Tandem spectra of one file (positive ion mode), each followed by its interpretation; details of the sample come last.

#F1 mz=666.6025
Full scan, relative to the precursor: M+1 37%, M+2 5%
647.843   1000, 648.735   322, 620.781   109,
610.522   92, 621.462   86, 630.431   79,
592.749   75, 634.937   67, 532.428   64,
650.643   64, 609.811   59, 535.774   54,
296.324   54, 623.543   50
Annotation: Reads as inorganic or metal-containing ion. Estimated probability 0.65. Observed at 102.9 min. Energy setting: 35.

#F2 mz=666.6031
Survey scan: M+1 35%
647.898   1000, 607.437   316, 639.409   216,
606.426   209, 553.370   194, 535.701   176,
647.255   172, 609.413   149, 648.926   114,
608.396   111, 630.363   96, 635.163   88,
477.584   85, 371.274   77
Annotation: Ion formula probably C41H80NO5+. This scan alone may not settle the call. Much of the strong signal is not assigned to this ion. Observed at 103.0 min. Energy setting: 35.

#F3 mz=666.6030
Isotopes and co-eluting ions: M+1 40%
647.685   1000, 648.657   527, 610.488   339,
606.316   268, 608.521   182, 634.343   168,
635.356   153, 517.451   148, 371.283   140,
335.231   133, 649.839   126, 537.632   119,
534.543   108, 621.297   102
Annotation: Ion formula probably C41H80NO5+. This scan alone may not settle the call. Much of the strong signal is not assigned to this ion. Observed at 103.0 min. Energy setting: 35.

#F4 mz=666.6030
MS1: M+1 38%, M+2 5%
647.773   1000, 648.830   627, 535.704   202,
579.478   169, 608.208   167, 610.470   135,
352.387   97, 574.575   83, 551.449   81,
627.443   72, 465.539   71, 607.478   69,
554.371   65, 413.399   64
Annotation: Ion formula probably C41H80NO5+. This scan alone may not settle the call. Much of the strong signal is not assigned to this ion. Observed at 103.0 min. Energy setting: 35.

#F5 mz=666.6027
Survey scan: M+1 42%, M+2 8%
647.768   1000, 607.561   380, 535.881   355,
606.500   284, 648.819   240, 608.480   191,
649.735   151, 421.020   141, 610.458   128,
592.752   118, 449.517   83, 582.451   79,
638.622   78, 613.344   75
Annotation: Ion formula probably C41H80NO5+. This scan alone may not settle the call. Much of the strong signal is not assigned to this ion. Observed at 103.0 min. Energy setting: 35.

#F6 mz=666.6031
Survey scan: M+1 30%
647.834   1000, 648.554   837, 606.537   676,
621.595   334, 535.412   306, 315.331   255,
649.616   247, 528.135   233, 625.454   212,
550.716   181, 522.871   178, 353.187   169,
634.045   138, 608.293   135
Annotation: Ion formula probably C41H80NO5+. This scan alone may not settle the call. Much of the strong signal is not assigned to this ion. Observed at 103.1 min. Energy setting: 35.

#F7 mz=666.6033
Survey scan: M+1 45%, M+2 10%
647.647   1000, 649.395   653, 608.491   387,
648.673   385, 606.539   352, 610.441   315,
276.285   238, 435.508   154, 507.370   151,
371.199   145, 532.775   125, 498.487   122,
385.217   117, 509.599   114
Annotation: Ion formula probably C41H80NO5+. This scan alone may not settle the call. Much of the strong signal is not assigned to this ion. Observed at 103.1 min. Energy setting: 35.

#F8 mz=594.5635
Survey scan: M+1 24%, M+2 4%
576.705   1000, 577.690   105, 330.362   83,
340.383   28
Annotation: Reads as inorganic or metal-containing ion. Estimated probability 0.65. Observed at 104.8 min. Energy setting: 35.

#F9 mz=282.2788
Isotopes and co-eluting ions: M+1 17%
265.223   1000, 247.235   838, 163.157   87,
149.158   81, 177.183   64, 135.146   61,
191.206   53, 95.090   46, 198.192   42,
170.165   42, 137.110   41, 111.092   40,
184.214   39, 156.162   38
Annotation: Ion formula probably C18H36NO+. Much of the strong signal is not assigned to this ion. Observed at 104.8 min. Energy setting: 35.

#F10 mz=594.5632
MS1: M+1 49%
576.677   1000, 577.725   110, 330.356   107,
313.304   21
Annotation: Reads as inorganic or metal-containing ion. Estimated probability 0.80. Observed at 104.8 min. Energy setting: 35.

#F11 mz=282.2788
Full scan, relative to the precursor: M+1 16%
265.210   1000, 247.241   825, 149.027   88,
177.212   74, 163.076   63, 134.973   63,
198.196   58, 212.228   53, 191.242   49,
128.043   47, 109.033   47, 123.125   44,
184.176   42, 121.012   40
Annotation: Ion formula probably C18H36NO+. Much of the strong signal is not assigned to this ion. Observed at 104.9 min. Energy setting: 35.

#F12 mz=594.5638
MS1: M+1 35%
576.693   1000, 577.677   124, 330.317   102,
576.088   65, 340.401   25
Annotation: Reads as inorganic or metal-containing ion. This scan alone may not settle the call. Estimated probability 0.78. Observed at 104.9 min. Energy setting: 35.

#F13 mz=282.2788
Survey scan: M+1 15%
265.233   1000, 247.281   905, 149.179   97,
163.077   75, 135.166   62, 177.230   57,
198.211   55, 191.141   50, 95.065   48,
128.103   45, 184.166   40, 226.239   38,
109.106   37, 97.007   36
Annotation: Ion formula probably C18H36NO+. Much of the strong signal is not assigned to this ion. Observed at 104.9 min. Energy setting: 35.

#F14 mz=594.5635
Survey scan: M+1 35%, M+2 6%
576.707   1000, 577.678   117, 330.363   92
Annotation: Reads as inorganic or metal-containing ion. Estimated probability 0.65. Observed at 104.9 min. Energy setting: 35.

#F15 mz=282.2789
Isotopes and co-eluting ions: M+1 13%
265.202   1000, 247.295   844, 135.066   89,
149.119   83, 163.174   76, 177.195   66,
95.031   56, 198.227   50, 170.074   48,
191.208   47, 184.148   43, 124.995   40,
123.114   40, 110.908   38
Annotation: Ion formula probably C18H36NO+. Much of the strong signal is not assigned to this ion. Observed at 104.9 min. Energy setting: 35.

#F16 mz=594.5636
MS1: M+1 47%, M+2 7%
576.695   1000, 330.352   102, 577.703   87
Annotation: Reads as inorganic or metal-containing ion. This scan alone may not settle the call. Estimated probability 0.78. Observed at 104.9 min. Energy setting: 35.

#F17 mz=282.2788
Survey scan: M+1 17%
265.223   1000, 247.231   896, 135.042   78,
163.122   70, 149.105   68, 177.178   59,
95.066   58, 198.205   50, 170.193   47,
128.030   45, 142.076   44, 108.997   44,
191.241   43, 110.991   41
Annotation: Ion formula probably C18H36NO+. Much of the strong signal is not assigned to this ion. Observed at 105.0 min. Energy setting: 35.

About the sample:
Listed for the study as a whole: Petroselinum crispum, blank sample
MS platform: LTQ-FT (Thermo Fisher Scientific)
This injection: treatment: cultivation shelf grown; organism: Petroselinum crispum; tissue: shoot; cultivar: Paramount
Project: LC-MS analysis of parsley
